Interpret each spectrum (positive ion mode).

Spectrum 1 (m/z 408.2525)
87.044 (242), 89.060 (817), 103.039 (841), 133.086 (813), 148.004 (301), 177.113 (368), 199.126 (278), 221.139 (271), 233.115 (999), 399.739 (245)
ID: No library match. No confident formula. By mass alone: 133.086 C6H13O3+, 103.039 C4H7O3+, 89.060 C4H9O2+, 87.044 C4H7O2+. Often a marker: 133.086 (polyethylene glycol unit), 89.060 (polyethylene glycol unit); isomers are possible. Energy setting: 25.

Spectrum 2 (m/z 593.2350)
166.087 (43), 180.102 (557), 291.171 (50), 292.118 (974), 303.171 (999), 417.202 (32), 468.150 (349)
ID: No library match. Tentative formulas, best first: C28H37N2O12+, score 0.59. Under C28H37N2O12+: fragment formulas: 468.150 C21H26NO11+, 303.171 C17H23N2O3+, 292.118 C15H18NO5+, 180.102 C10H14NO2+. Energy setting: 25.

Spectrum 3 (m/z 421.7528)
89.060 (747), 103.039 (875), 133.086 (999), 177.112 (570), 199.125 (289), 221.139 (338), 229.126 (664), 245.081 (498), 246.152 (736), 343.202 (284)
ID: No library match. No confident formula. By mass alone: 133.086 C6H13O3+, 103.039 C4H7O3+, 89.060 C4H9O2+. Often a marker: 133.086 (polyethylene glycol unit), 89.060 (polyethylene glycol unit); isomers are possible. Energy setting: 20.

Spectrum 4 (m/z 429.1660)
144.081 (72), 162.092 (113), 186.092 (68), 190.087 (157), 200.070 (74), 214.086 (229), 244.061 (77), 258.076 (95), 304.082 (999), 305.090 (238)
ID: Fragment formulas: 304.082 C15H14NO6+, 214.086 C13H12NO2+, 190.087 C11H12NO2+, 162.092 C10H12NO+. Best ion formula, uncertain: C22H25N2O7+. (p = 0.57). Energy setting: 50.

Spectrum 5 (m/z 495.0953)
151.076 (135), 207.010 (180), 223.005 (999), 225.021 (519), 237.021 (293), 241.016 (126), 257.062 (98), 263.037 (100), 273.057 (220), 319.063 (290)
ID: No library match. No confident formula. Neutral losses: C6H8O6 to 319.063. By mass alone: 151.076 C9H11O2+. Energy setting: 60.

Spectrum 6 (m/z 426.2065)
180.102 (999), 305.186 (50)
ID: Best ion formula, uncertain: C20H32N3O5S+. This scan alone may not settle the call. (p = 0.89). Energy setting: 25.

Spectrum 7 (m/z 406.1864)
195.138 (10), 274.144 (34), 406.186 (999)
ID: Ion C21H28NO7+, likely [M+H]+ of C21H27NO7; structure open. This scan alone may not settle the call. (p = 0.91). Energy setting: 10.
Ranked candidates for C21H27NO7 [M+H]+: 8% O=C(C=CC=Cc1ccc(OC2OCC(O)C(O)C2O)c(O)c1)N1CCCCC1 (in silico); 7% O=C(C=CC=Cc1ccc(O)c(OC2OCC(O)C(O)C2O)c1)N1CCCCC1 (in silico); 85% something else

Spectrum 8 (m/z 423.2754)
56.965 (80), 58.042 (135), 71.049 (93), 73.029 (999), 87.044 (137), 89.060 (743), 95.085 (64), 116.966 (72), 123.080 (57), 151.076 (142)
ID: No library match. Tentative formulas, best first: C24H39O6+, score 0.21. By mass alone: 151.076 C9H11O2+, 123.080 C8H11O+, 95.085 C7H11+, 89.060 C4H9O2+, 87.044 C4H7O2+, 73.029 C3H5O2+, 71.049 C4H7O+. Often a marker: 89.060 (polyethylene glycol unit); isomers are possible. Energy setting: 80.

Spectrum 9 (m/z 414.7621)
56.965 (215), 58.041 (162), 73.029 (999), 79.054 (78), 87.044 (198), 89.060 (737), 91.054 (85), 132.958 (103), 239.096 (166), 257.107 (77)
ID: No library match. No confident formula. By mass alone: 91.054 C7H7+, 89.060 C4H9O2+, 87.044 C4H7O2+, 79.054 C6H7+, 73.029 C3H5O2+. Often a marker: 89.060 (polyethylene glycol unit); isomers are possible. Energy setting: 80.

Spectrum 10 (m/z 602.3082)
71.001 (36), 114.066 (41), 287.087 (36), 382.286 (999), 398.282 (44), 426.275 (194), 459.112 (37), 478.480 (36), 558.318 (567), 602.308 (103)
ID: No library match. Tentative formulas, best first: C31H44N3O9+, score 0.22. Neutral losses: CO2 to 558.318, C6H8O6 to 426.275. Energy setting: 30.

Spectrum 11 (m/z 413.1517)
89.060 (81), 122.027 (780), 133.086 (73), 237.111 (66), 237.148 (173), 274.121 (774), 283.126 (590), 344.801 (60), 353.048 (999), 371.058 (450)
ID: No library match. No confident formula. By mass alone: 133.086 C6H13O3+, 89.060 C4H9O2+. Energy setting: 20.

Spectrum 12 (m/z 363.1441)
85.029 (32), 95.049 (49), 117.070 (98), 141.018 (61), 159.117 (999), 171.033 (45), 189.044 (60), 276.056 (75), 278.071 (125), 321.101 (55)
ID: Main product ions: 159.117 C12H15+, 117.070 C9H9+. Best ion formula, uncertain: C19H23O7+. (p = 0.74). Energy setting: 40.

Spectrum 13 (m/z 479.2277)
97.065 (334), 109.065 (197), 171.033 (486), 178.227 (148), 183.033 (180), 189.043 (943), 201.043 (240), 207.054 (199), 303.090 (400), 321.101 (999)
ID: Ion formula C25H35O9+; adduct and structure open. This scan alone may not settle the call. Some main peaks are unassigned, so the spectrum may be mixed. Energy setting: 50.

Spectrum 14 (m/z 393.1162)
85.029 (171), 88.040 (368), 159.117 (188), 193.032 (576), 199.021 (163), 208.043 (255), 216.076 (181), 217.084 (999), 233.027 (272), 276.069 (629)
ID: Fragment formulas: 217.084 C11H14NaO3+, 193.032 C4H10NaO7+. Ion C17H22NaO9+, likely [M+Na]+ of C17H22O9; structure open. (p = 0.72). Energy setting: 40.

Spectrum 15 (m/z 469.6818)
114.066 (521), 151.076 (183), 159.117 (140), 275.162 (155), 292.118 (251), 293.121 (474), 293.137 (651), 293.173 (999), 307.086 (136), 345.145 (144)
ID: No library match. No confident formula. By mass alone: 159.117 C12H15+, 151.076 C9H11O2+, 114.066 C4H8N3O+. Energy setting: 30.

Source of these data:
Species named by the depositors: Homo sapiens
Data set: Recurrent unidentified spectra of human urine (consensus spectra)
